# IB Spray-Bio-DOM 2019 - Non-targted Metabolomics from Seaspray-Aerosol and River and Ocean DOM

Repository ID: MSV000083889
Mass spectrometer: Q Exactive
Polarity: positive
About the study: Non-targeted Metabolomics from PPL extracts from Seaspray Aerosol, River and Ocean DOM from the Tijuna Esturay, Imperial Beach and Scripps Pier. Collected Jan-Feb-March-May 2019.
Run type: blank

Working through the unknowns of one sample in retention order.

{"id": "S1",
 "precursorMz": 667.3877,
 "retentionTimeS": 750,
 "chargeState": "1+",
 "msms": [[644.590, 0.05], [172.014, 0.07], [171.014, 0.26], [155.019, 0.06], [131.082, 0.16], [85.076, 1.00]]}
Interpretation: Small ions: 131.082 C5H11N2O2+, 85.076 C4H9N2+.

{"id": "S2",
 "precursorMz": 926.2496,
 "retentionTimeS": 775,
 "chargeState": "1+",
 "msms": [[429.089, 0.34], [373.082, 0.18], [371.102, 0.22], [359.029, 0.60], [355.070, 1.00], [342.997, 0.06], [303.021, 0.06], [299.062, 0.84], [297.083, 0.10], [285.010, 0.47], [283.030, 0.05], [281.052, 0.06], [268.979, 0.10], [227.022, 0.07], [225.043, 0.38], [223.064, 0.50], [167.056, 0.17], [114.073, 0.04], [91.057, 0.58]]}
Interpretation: Reads as siloxane background ion. Estimated probability 0.95.

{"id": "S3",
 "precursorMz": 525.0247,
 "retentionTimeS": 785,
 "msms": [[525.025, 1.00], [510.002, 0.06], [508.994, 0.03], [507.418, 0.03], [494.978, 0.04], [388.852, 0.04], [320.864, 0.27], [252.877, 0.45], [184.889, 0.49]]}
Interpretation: Reads as inorganic or metal-containing ion. Estimated probability 0.80.
